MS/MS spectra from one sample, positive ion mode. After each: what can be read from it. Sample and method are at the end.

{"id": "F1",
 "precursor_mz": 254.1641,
 "peaks": [[98.0602, 9.97, "C5H8NO+"], [113.9608, 2.29], [122.0992, 3.42], [123.1005, 2.86], [125.0705, 24.02, "C6H9N2O+"], [127.0129, 2.43], [129.1074, 2.39], [136.0610, 26.22, "C5H6N5+"], [137.0583, 2.73, "C8H9O2+"], [155.0804, 4.39, "C7H11N2O2+ loss of C4H9N3"], [166.1330, 2.79, "C9H16N3+ loss of C2H4N2O2"], [167.1172, 37.35, "C9H15N2O+ loss of C2H5N3O"], [167.9111, 2.33], [168.1217, 5.62], [194.1287, 13.35, "C10H16N3O+ loss of CH4N2O"], [195.1127, 53.61, "C10H15N2O2+ loss of CH5N3"], [196.1141, 3.59], [220.1262, 2.43], [236.9413, 2.43], [237.1319, 4.52, "C11H17N4O2+ loss of NH3"], [239.0334, 7.54], [254.1610, 100.00, "C11H20N5O2+ precursor"]]}
[M+H]+ of C11H19N5O2; a weak lead is Verpacamide A, NC(N)=NCCCC1NC(=O)C2CCCN2C1=O or something close to it. Retention time: 0.6 min.
Possible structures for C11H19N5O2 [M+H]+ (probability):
- Verpacamide A, NC(N)=NCCCC1NC(=O)C2CCCN2C1=O: 0.62
- something else: 0.38

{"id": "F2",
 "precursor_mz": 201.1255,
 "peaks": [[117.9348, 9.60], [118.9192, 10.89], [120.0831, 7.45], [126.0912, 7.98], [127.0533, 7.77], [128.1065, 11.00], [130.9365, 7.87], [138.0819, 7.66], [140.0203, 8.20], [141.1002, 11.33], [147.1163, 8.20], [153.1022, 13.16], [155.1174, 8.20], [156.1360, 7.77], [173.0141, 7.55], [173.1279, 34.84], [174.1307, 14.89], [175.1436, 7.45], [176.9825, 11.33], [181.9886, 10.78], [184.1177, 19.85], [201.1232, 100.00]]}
Ion formula probably C9H17N2O3+. This scan alone may not settle the call. Retention time: 0.8 min.

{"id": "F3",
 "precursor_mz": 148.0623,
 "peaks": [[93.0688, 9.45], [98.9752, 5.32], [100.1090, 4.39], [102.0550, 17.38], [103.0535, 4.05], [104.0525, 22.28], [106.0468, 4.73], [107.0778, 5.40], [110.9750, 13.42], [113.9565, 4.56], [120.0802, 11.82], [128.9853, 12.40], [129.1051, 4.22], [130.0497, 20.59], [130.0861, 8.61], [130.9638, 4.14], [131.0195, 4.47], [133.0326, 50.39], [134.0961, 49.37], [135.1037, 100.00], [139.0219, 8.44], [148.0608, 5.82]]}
Ion formula probably C5H10NO4+. This scan alone may not settle the call. Some main peaks are unassigned, so the spectrum may be mixed. Retention time: 0.3 min.

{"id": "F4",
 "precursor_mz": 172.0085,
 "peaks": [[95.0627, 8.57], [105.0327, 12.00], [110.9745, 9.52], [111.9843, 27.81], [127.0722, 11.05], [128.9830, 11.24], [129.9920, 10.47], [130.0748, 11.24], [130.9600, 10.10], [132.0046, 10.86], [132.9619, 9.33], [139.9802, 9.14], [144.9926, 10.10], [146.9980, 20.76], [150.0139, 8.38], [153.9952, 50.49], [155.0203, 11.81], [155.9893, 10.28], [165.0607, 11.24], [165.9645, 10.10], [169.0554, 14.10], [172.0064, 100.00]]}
Ion formula probably C6H6NO3S+. This scan alone may not settle the call. Retention time: 1.9 min.

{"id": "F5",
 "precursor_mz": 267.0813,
 "peaks": [[103.0495, 6.45, "C3H7N2O2+"], [109.0997, 6.34], [120.0817, 15.11, "C8H10N+"], [129.0237, 6.66], [137.0431, 6.45, "C8H9S+"], [137.0734, 6.98, "C4H13N2OS+"], [138.0398, 7.71], [148.9979, 6.98], [157.0949, 6.77], [166.0876, 17.13], [176.0549, 21.67], [188.0699, 8.77], [191.0277, 6.66], [192.9992, 6.55], [194.0682, 7.82], [203.0780, 100.00, "C9H12N2NaO2+ loss of CH4OS"], [204.0838, 8.98], [221.0886, 11.73, "C9H14N2NaO3+ loss of CH2S"], [223.0650, 7.93], [226.9578, 7.71], [236.0690, 6.55], [265.0767, 11.94]]}
Ion formula probably C10H16N2NaO3S+. This scan alone may not settle the call. Retention time: 0.7 min.
Possible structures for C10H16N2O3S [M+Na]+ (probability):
- Cyclo(L-Pro-OMet), C[S+]([O-])CCC1NC(=O)C2CCCN2C1=O: 0.18
- something else: 0.82

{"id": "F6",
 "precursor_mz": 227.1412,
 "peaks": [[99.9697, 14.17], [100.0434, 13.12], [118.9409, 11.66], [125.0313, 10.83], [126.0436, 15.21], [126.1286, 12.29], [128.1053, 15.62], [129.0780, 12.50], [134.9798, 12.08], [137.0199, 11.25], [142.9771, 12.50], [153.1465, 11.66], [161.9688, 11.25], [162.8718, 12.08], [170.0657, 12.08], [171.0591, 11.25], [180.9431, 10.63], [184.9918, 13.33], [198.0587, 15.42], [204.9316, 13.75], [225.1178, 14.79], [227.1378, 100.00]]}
Ion formula probably C11H19N2O3+. This scan alone may not settle the call. Some main peaks are unassigned, so the spectrum may be mixed. Retention time: 2.2 min.

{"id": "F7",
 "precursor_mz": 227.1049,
 "peaks": [[100.9271, 4.86], [125.0706, 35.52, "C6H9N2O+"], [132.1027, 5.80], [133.0996, 4.55], [137.0734, 5.02], [153.1056, 4.55], [155.9744, 4.71], [181.0961, 69.63, "C9H13N2O2+ loss of CH2O2"], [181.9538, 4.47], [182.0394, 4.63], [182.1027, 8.00], [183.0965, 4.71], [185.9268, 4.47], [186.9839, 4.79], [187.9567, 4.79], [188.0261, 5.18], [209.0915, 100.00, "C10H13N2O3+ loss of H2O"], [210.0969, 13.02], [210.1207, 5.02], [217.1011, 5.57], [225.1446, 5.65], [227.1013, 25.66, "C10H15N2O4+ precursor"]]}
Ion formula probably C10H15N2O4+. Retention time: 0.8 min.
Possible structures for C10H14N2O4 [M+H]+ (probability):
- O=C(O)CCC1=NCC(CCC(=O)O)=NC1: 0.13
- Cyclo(Pro-Glu), O=C(O)CCC1NC(=O)C2CCCN2C1=O: 0.03
- something else: 0.84

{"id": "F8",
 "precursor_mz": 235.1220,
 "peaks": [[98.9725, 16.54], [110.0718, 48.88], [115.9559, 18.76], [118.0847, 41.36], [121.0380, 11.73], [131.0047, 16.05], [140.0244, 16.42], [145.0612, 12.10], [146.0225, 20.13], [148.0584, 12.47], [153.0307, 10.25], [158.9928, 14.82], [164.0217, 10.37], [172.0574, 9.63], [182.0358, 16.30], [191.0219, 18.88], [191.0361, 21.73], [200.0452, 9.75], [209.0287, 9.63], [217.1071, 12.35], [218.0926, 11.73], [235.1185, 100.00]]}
Ion formula C11H15N4O2+; adduct and structure open. This scan alone may not settle the call. Retention time: 0.3 min.

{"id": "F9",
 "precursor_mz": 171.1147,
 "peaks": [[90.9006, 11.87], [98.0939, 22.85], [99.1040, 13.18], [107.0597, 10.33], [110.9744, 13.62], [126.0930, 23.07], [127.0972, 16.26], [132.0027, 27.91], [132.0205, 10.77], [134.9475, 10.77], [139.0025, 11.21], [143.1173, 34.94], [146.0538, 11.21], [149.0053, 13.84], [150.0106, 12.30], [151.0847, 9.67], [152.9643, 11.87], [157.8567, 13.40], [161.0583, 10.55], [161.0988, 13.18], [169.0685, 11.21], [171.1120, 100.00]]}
Ion formula probably C8H15N2O2+. This scan alone may not settle the call. Some main peaks are unassigned, so the spectrum may be mixed. Retention time: 1.0 min.

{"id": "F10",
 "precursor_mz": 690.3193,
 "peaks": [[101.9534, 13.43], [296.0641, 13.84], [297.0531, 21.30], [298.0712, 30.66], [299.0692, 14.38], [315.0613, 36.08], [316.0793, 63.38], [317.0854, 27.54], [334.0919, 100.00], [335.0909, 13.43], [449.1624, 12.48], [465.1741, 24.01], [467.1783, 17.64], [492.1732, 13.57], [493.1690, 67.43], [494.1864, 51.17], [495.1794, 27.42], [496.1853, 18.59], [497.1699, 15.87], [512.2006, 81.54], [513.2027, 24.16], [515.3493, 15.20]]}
Candidate ion formulas, none certain: C32H52NO13S+ (97% of fragment height). Retention time: 1.9 min.

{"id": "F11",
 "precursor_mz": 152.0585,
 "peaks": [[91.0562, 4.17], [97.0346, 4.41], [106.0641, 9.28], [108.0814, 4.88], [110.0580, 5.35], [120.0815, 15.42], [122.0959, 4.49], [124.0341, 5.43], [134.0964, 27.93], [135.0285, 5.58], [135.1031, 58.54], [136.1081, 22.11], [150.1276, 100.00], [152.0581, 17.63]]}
Ion formula C5H6N5O+; adduct and structure open. Some main peaks are unassigned, so the spectrum may be mixed. Retention time: 0.5 min.

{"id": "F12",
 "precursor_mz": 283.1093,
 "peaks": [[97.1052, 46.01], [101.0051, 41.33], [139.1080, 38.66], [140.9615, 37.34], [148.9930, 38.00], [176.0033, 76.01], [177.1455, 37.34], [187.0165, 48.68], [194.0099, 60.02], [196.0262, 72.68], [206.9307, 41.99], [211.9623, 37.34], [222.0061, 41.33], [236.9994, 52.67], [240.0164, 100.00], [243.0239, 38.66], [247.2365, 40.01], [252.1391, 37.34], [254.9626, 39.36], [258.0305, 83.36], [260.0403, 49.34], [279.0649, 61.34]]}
Ion formula probably C14H16N2NaO3+. This ion alone may not settle the call. Some main peaks are unassigned, so the spectrum may be mixed. Retention time: 1.8 min.

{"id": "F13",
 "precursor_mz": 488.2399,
 "peaks": [[130.0498, 7.79, "C5H8NO3+"], [143.0793, 10.75], [143.1127, 10.13], [171.0796, 11.21, "C12H11O+"], [187.1064, 9.97, "C8H15N2O3+"], [205.0816, 14.01], [217.0866, 9.81], [224.1721, 9.50, "C7H22N5O3+"], [233.1244, 8.72, "C8H17N4O4+"], [245.1600, 8.41, "C10H21N4O3+"], [261.0413, 9.34], [262.0500, 8.26], [284.1599, 8.88], [289.2212, 9.03], [318.1295, 100.00], [319.1357, 26.17], [321.0864, 8.57, "C15H17N2O4S+"], [341.1760, 9.97], [363.1103, 7.79, "C16H19N4O4S+"], [395.6722, 7.95], [468.1711, 10.13], [468.4940, 10.28]]}
[M+H]+ of C24H33N5O4S; a weak lead is Cc1ncsc1-c1ccc(CNC(=O)C2CC(O)CN2C(=O)C(NC(=O)CN)C(C)(C)C)cc1 or something close to it. This scan alone may not settle the call. Retention time: 1.4 min.
Possible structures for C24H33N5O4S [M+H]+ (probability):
- Cc1ncsc1-c1ccc(CNC(=O)C2CC(O)CN2C(=O)C(NC(=O)CN)C(C)(C)C)cc1: 0.58
- something else: 0.42

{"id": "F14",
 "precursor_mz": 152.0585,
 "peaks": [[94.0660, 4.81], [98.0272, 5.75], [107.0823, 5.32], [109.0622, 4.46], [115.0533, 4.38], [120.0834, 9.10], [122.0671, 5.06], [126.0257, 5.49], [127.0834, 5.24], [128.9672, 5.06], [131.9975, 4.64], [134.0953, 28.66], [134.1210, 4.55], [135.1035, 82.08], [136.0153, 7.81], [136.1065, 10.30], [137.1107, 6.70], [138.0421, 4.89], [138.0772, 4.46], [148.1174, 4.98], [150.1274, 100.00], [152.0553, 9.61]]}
Ion formula C5H6N5O+; adduct and structure open. Some main peaks are unassigned, so the spectrum may be mixed. Retention time: 0.5 min.

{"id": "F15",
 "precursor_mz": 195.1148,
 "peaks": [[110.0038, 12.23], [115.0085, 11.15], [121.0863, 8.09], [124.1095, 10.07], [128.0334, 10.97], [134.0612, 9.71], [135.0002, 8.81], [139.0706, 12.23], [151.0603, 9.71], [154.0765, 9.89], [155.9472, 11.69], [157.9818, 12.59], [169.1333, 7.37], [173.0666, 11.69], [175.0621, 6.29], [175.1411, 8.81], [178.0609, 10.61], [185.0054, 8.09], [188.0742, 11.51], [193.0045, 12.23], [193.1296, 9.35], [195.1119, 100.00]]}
Ion formula probably C10H15N2O2+. This scan alone may not settle the call. Some main peaks are unassigned, so the spectrum may be mixed. Retention time: 1.0 min.

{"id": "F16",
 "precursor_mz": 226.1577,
 "peaks": [[98.0605, 9.08, "C5H8NO+"], [111.9850, 8.22], [125.0697, 42.97, "C6H9N2O+"], [126.0524, 11.13], [129.0010, 9.59], [133.0949, 7.70], [136.1142, 10.96], [140.9566, 8.91], [145.9285, 13.18], [149.0706, 8.56, "C8H9N2O+ loss of C3H11NO"], [153.0699, 8.91], [154.0730, 59.57], [154.9692, 8.39], [162.0927, 7.88, "C10H12NO+ loss of CH8N2O"], [162.1130, 12.84], [164.1006, 9.08], [165.1040, 8.22], [185.9293, 10.27], [187.0082, 10.27], [209.1272, 86.96, "C11H17N2O2+ loss of NH3"], [210.1295, 9.42], [226.1560, 100.00, "C11H20N3O2+ precursor"]]}
Ion C11H20N3O2+, likely [M+H]+ of C11H19N3O2; structure open. This scan alone may not settle the call. Retention time: 0.4 min.
Possible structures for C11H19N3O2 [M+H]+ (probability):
- NCCCCC1NC(=O)C2CCCN2C1=O: 0.35
- something else: 0.65

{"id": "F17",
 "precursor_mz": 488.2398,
 "peaks": [[125.0736, 6.76], [143.0813, 11.33, "C6H11N2O2+"], [144.0806, 5.70, "C10H10N+"], [148.0666, 4.57], [171.0766, 10.41, "C7H11N2O3+"], [196.8925, 4.11], [205.0806, 15.64, "C11H13N2S+"], [206.0871, 4.04, "C5H12N5O4+"], [258.1313, 4.31, "C16H20NS+"], [282.0505, 5.23], [297.0067, 4.24], [318.1303, 100.00, "C21H20NS+"], [319.1304, 16.17, "C21H19O3+"], [413.2499, 4.64, "C23H33N4O3+ loss of CHNOS"], [418.9211, 4.44], [425.0902, 4.37], [430.2347, 4.11], [438.1636, 5.30], [488.2343, 9.08, "C24H34N5O4S+ precursor"]]}
[M+H]+ of C24H33N5O4S; a weak lead is Cc1ncsc1-c1ccc(CNC(=O)C2CC(O)CN2C(=O)C(NC(=O)CN)C(C)(C)C)cc1 or something close to it. This scan alone may not settle the call. Retention time: 1.5 min.
Possible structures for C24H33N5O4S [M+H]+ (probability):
- Cc1ncsc1-c1ccc(CNC(=O)C2CC(O)CN2C(=O)C(NC(=O)CN)C(C)(C)C)cc1: 0.54
- something else: 0.46

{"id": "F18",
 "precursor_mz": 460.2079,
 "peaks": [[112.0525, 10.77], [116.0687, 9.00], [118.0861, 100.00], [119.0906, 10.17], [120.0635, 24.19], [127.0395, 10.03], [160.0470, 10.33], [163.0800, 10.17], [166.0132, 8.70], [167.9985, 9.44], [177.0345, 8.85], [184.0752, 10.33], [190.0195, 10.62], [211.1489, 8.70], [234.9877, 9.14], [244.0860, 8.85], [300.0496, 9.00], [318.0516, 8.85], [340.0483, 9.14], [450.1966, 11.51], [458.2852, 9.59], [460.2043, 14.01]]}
Low-mass fragments fit 120.0635 C4H10NO3+, 118.0861 C5H12NO2+, 116.0687 C5H10NO2+. Retention time: 0.3 min.

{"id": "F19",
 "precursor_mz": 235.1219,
 "peaks": [[110.0708, 14.56, "C5H8N3+"], [118.0856, 33.79, "C5H12NO2+"], [119.0911, 5.00], [121.0700, 3.12], [127.0372, 3.75], [128.0221, 3.51], [130.9987, 6.25], [134.0497, 3.12], [137.0400, 3.12], [148.0545, 3.27], [152.0231, 3.70], [162.1042, 9.23], [170.0455, 3.22], [173.0274, 3.03], [178.9783, 3.89], [182.0353, 7.21], [191.0243, 5.86], [194.9982, 3.22], [207.1236, 6.87, "C10H15N4O+ loss of CO"], [217.1120, 3.27], [225.9041, 3.46], [235.1185, 100.00, "C11H15N4O2+ precursor"]]}
Tentatively Cyclo(his-pro), O=C1C(Cc2cnc[nH]2)N=C(O)C2CCCN12 (C11H14N4O2, [M+H]+). This scan alone may not settle the call. Retention time: 0.3 min.
Possible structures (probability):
- Cyclo(his-pro), O=C1C(Cc2cnc[nH]2)N=C(O)C2CCCN12 as [M+H]+: 0.56
- Histidylproline, NC(Cc1c[nH]cn1)C(=O)N1CCCC1C(=O)O as [M+H-H2O]+: 0.03
- something else: 0.41

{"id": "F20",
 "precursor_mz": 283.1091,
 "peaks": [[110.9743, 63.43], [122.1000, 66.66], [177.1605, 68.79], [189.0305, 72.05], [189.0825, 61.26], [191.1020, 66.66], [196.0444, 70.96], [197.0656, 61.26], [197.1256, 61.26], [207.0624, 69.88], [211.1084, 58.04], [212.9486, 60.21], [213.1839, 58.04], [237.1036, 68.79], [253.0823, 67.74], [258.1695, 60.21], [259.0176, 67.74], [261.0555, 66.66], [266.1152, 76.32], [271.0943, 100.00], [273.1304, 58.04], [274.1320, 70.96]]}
Ion formula probably C14H16N2NaO3+. This ion alone may not settle the call. Some main peaks are unassigned, so the spectrum may be mixed. Retention time: 1.9 min.

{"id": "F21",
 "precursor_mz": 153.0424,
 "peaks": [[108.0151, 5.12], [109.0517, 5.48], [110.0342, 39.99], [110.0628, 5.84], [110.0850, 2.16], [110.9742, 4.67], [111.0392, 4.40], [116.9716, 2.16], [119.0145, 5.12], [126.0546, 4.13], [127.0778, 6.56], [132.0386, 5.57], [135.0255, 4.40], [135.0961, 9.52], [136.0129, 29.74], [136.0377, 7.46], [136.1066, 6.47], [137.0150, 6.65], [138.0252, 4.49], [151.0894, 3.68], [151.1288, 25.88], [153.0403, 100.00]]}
Ion C5H5N4O2+, likely [M+H]+ of C5H4N4O2; structure open. Retention time: 0.4 min.

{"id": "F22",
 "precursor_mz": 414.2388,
 "peaks": [[130.0505, 10.54, "C5H8NO3+"], [143.1181, 15.47, "C7H15N2O+"], [147.0806, 8.82, "C10H11O+"], [148.0787, 10.88], [163.0877, 6.76, "C9H11N2O+"], [176.9498, 9.62], [244.1273, 100.00], [245.1290, 9.85], [269.1628, 7.10], [276.9897, 8.48], [292.0849, 7.90], [297.1610, 7.79], [304.0967, 6.87], [324.1392, 8.25], [330.7981, 8.82], [340.8159, 7.90], [343.2378, 7.21], [362.0835, 7.79], [399.1518, 7.33], [405.1902, 6.99], [410.2454, 7.67], [414.2367, 15.58, "C18H32N5O6+ precursor"]]}
Ion C18H32N5O6+, likely [M+H]+ of C18H31N5O6; structure open. This scan alone may not settle the call. Retention time: 1.5 min.
Possible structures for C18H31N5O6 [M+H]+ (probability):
- CCC(C)C(NC(=O)CN)C(=O)N1CCCC1C(=O)NC(CCC(N)=O)C(=O)O (in silico): 0.08
- CC(C)CC(NC(=O)CN)C(=O)N1CCCC1C(=O)NC(CCC(N)=O)C(=O)O (in silico): 0.04
- something else: 0.88

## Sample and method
Organism: Streptococcus sp. C150
Instrument: maXis
Material: biofilm extract
Title: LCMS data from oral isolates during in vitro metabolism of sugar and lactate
Keywords: oral bacteria
Accession: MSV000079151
